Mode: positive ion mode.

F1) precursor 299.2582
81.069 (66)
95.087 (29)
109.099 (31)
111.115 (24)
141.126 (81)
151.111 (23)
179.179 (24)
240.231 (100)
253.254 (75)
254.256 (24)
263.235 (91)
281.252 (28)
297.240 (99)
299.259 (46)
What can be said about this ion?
Composition C18H35O3+; not identified further. This scan alone may not settle the call. Eluted at 5.7 min.

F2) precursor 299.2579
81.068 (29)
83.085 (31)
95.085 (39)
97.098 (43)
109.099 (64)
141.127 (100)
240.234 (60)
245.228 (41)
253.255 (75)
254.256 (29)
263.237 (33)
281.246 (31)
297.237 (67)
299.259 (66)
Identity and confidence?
Composition C18H35O3+; not identified further. This scan alone may not settle the call. Eluted at 5.7 min.

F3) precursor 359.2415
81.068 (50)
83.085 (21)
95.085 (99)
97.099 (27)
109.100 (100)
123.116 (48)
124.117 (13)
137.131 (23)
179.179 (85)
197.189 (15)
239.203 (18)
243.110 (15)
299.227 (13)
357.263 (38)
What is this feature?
Best ion formula, uncertain: C19H35O6+. This ion alone may not settle the call. Eluted at 5.1 min.

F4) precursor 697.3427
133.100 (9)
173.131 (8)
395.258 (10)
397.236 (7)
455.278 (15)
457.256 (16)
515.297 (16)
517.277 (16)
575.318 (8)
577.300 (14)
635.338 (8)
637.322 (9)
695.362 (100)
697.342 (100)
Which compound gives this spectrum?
Precursor loses C6H12O6 to 517.277. Fragments with one fitting formula: 133.100 C10H13+. No formula scored well. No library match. Eluted at 4.9 min.

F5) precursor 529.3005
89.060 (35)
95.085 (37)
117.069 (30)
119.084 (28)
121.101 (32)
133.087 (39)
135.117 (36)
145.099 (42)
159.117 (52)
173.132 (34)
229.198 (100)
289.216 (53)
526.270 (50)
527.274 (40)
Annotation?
Fragments with one fitting formula: 173.132 C13H17+, 159.117 C12H15+, 135.117 C10H15+, 121.101 C9H13+, 117.069 C9H9+, 95.085 C7H11+, 89.060 C4H9O2+. No formula scored well. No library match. Eluted at 4.9 min.

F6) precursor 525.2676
89.059 (3) [C4H9O2+]
91.055 (3) [C7H7+]
105.069 (3) [C8H9+]
119.084 (5)
133.100 (5)
147.116 (4) [C11H15+]
199.170 (4) [C12H23O2+]
203.179 (13) [C15H23+]
204.186 (3)
343.222 (3) [C20H32NaO3+]
463.265 (4) [C24H40NaO7+]
465.245 (13) [C23H38NaO8+]
523.287 (26)
525.267 (100) [C25H42NaO10+ (precursor)]
What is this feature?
Best ion formula, uncertain: C25H42NaO10+. Confidence 0.59. Eluted at 5.0 min.

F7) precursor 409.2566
85.100 (8) [C6H13+]
89.059 (56)
99.115 (7)
113.131 (6) [C8H17+]
133.084 (38)
151.095 (9)
169.195 (6) [C12H25+]
177.113 (12)
239.152 (14)
240.150 (4)
349.232 (23) [C19H34NaO4+]
350.239 (7)
407.332 (8)
409.255 (100) [C21H38NaO6+ (precursor)]
Annotation?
Best ion formula, uncertain: C21H38NaO6+. This scan alone may not settle the call. Confidence 0.73. Eluted at 5.6 min.

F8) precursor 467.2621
89.058 (2)
97.100 (1)
133.084 (2)
135.119 (1)
149.131 (1)
199.169 (33) [C12H23O2+]
200.170 (3)
345.237 (1)
347.220 (5)
353.157 (1)
407.240 (16) [C21H36NaO6+]
408.244 (3)
465.284 (11)
467.261 (100) [C23H40NaO8+ (precursor)]
Best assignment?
C23H40NaO8+; most likely C23H40O8 as [M+Na]+. No structure assigned. Confidence 0.86. Eluted at 5.0 min.

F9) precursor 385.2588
81.069 (34)
93.070 (34) [C7H9+]
95.084 (72) [C7H11+]
107.085 (20) [C8H11+]
109.100 (55) [C8H13+]
121.101 (63) [C9H13+]
123.117 (38) [C9H15+]
135.117 (33) [C10H15+]
149.132 (63) [C11H17+]
163.148 (25) [C12H19+]
205.195 (100) [C15H25+]
206.196 (26)
266.216 (14)
383.228 (19)
Which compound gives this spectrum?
C21H37O6+; most likely C21H36O6 as [M+H]+. No structure assigned. Confidence 0.83. Eluted at 5.1 min.

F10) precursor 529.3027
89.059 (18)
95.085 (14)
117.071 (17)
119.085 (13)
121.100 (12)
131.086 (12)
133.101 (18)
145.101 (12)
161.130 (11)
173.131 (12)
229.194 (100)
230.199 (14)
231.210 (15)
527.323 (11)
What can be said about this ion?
Fragments with one fitting formula: 145.101 C11H13+, 133.101 C10H13+, 131.086 C10H11+, 119.085 C9H11+, 117.071 C9H9+, 89.059 C4H9O2+. No formula scored well. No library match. Eluted at 5.1 min.

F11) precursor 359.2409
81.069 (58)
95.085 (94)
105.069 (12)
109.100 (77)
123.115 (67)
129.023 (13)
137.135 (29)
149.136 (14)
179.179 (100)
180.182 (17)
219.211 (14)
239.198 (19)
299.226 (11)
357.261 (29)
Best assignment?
Precursor loses C6H12O6 to 179.179. Fragments with one fitting formula: 81.069 C6H9+. No formula scored well. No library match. Eluted at 5.2 min.

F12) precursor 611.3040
119.084 (3)
131.084 (4)
133.100 (4)
147.117 (4) [C11H15+]
159.115 (3)
173.131 (3)
229.194 (4) [C17H25+]
371.218 (5) [C21H32NaO4+]
431.240 (5) [C23H36NaO6+]
491.261 (4)
549.302 (4) [C28H46NaO9+]
551.281 (7) [C27H44NaO10+]
609.326 (22)
611.303 (100) [C29H48NaO12+ (precursor)]
What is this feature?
Best ion formula, uncertain: C29H48NaO12+. This ion alone may not settle the call. Confidence 0.63. Eluted at 4.9 min.

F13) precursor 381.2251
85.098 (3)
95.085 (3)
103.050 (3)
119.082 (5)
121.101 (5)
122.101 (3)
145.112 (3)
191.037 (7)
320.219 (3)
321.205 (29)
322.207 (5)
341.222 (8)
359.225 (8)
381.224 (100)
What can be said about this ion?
Best ion formula, uncertain: C19H34NaO6+. Eluted at 5.0 min.

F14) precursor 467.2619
79.054 (1) [C6H7+]
81.069 (1) [C6H9+]
95.085 (1) [C7H11+]
109.100 (1)
135.116 (2) [C10H15+]
199.169 (6) [C12H23O2+]
205.196 (1) [C15H25+]
347.220 (4)
353.157 (2) [C16H26NaO7+]
405.255 (1)
407.239 (13) [C21H36NaO6+]
408.246 (2)
465.282 (8)
467.262 (100) [C23H40NaO8+ (precursor)]
Which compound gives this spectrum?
C23H40NaO8+; most likely C23H40O8 as [M+Na]+. No structure assigned. Confidence 0.84. Eluted at 5.1 min.

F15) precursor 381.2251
81.074 (2)
95.087 (3)
109.100 (5) [C8H13+]
123.117 (2) [C9H15+]
179.180 (3) [C13H23+]
185.024 (2)
299.225 (2)
319.229 (3)
321.205 (29)
322.204 (5)
341.217 (4)
359.223 (7)
379.247 (15)
381.224 (100) [C19H34NaO6+ (precursor)]
Annotation?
Best ion formula, uncertain: C19H34NaO6+. Confidence 0.60. Eluted at 5.1 min.

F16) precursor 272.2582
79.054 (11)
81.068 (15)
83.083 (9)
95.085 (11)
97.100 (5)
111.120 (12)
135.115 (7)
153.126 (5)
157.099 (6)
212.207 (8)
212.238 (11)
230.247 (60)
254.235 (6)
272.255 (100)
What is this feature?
Precursor loses C2H2O to 230.247. Candidate ion formulas, none certain: C16H34NO2+ 0.24. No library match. Eluted at 5.0 min.

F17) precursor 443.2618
81.069 (5) [C6H9+]
93.069 (3) [C7H9+]
95.086 (8) [C7H11+]
107.083 (4)
109.100 (12) [C8H13+]
121.101 (4) [C9H13+]
123.115 (6)
135.116 (4) [C10H15+]
149.132 (6) [C11H17+]
163.147 (3)
205.195 (14) [C15H25+]
265.218 (5) [C17H29O2+]
441.280 (10)
443.262 (100) [C23H39O8+ (precursor)]
Which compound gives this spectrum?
C23H39O8+; most likely C23H38O8 as [M+H]+. No structure assigned. This scan alone may not settle the call. Confidence 0.70. Eluted at 5.1 min.
Structure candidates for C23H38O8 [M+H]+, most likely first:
- Cochliobolin E, CC(=O)OCC1C2C(COC3OC(CO)C(O)C(O)C3O)=C(C)C1(C)CCC2C(C)C: 0.13
- other: 0.87

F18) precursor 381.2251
81.070 (2) [C6H9+]
95.085 (3) [C7H11+]
109.101 (3) [C8H13+]
123.115 (3)
179.180 (2) [C13H23+]
199.169 (2) [C12H23O2+]
261.180 (4)
319.221 (1)
321.203 (21) [C17H30NaO4+]
322.208 (6)
341.217 (2)
359.225 (5)
379.243 (7)
381.224 (100) [C19H34NaO6+ (precursor)]
Which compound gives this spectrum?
Best ion formula, uncertain: C19H34NaO6+. This scan alone may not settle the call. Confidence 0.78. Eluted at 5.1 min.

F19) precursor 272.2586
81.068 (4)
85.063 (4)
86.059 (7)
95.082 (6)
97.067 (5)
97.101 (6) [C7H13+]
109.105 (3)
123.117 (3)
212.242 (13)
230.247 (97) [C14H32NO+]
231.254 (15)
254.249 (8)
255.248 (4)
272.258 (100) [C16H34NO2+ (precursor)]
Identity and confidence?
Composition C16H34NO2+; not identified further. This scan alone may not settle the call. Confidence 0.95. Eluted at 5.0 min.

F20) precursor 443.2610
79.053 (3) [C6H7+]
81.068 (3)
93.068 (3)
95.084 (5) [C7H11+]
107.084 (3) [C8H11+]
109.101 (9) [C8H13+]
121.099 (3)
123.117 (4) [C9H15+]
135.117 (5) [C10H15+]
149.131 (7)
163.148 (3) [C12H19+]
205.193 (12)
441.283 (5)
443.261 (100) [C23H39O8+ (precursor)]
Identity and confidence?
Best ion formula, uncertain: C23H39O8+. This scan alone may not settle the call. Confidence 0.69. Eluted at 5.0 min.
Structure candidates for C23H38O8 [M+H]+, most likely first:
- Cochliobolin E, CC(=O)OCC1C2C(COC3OC(CO)C(O)C(O)C3O)=C(C)C1(C)CCC2C(C)C: 0.13
- other: 0.87

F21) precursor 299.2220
81.069 (97)
83.084 (22) [C6H11+]
95.084 (77) [C7H11+]
97.099 (25)
109.101 (100) [C8H13+]
111.086 (11)
123.115 (76)
125.140 (11)
137.133 (21) [C10H17+]
140.103 (11)
151.109 (12)
179.179 (81) [C13H23+]
259.913 (12)
297.238 (13)
What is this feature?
Best ion formula, uncertain: C17H31O4+. This scan alone may not settle the call. Confidence 0.79. Eluted at 5.1 min.

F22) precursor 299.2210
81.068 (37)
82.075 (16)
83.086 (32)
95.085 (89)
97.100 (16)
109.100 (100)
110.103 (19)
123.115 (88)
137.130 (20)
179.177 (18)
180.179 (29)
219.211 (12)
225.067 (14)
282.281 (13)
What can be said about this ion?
Best ion formula, uncertain: C17H31O4+. Eluted at 5.1 min.

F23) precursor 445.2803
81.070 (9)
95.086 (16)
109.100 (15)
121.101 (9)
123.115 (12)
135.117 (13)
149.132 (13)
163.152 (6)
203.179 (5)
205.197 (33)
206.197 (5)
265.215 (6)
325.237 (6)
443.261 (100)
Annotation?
C23H41O8+; most likely C23H40O8 as [M+H]+. No structure assigned. Eluted at 5.0 min.

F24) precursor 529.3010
91.054 (20) [C7H7+]
95.084 (21)
107.084 (18)
119.086 (29) [C9H11+]
131.084 (31)
133.085 (22)
133.100 (22)
145.100 (30) [C11H13+]
147.115 (38)
159.115 (43)
173.134 (37)
229.195 (100) [C17H25+]
289.217 (42) [C19H29O2+]
527.317 (18)
Identity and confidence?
Best ion formula, uncertain: C28H41N4O6+. The call may need more than this one scan. Confidence 0.60. Eluted at 4.9 min.

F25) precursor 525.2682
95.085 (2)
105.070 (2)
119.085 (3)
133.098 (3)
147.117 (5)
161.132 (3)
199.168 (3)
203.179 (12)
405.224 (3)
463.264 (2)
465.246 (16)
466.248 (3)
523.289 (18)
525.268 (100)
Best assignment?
Precursor loses C2H4O2 to 465.246. Fragments with one fitting formula: 161.132 C12H17+, 147.117 C11H15+, 119.085 C9H11+, 105.070 C8H9+, 95.085 C7H11+. No formula scored well. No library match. Eluted at 4.9 min.

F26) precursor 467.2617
81.069 (4) [C6H9+]
89.060 (3) [C4H9O2+]
93.069 (3) [C7H9+]
199.170 (55) [C12H23O2+]
200.173 (12)
205.199 (3)
227.200 (3) [C14H27O2+]
345.254 (2)
347.218 (4) [C19H32NaO4+]
348.230 (2)
405.264 (3)
407.242 (14)
465.285 (8)
467.263 (100) [C23H40NaO8+ (precursor)]
Best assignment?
C23H40NaO8+; most likely C23H40O8 as [M+Na]+. No structure assigned. Confidence 0.84. Eluted at 5.0 min.

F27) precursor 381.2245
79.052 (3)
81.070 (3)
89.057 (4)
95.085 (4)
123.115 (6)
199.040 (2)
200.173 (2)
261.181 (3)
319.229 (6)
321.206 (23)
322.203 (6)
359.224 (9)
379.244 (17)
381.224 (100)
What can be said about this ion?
Best ion formula, uncertain: C19H34NaO6+. Eluted at 5.1 min.

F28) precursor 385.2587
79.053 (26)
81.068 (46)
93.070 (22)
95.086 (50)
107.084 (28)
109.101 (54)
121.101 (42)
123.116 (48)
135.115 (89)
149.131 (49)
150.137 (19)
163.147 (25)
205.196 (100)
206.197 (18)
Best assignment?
Composition C21H37O6+; not identified further. This scan alone may not settle the call. Eluted at 5.0 min.

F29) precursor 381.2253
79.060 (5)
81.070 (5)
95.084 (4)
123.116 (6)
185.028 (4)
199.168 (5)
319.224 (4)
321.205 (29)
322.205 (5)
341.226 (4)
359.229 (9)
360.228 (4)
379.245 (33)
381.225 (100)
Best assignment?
Composition C19H34NaO6+; not identified further. This scan alone may not settle the call. Eluted at 5.1 min.

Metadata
Organism or sample type: Homo sapiens
Instrument: maXis
Preparation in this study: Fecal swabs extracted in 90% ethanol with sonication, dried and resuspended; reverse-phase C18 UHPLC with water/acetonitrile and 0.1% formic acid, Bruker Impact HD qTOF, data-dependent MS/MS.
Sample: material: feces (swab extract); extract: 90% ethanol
Title: AMG 500 09202016
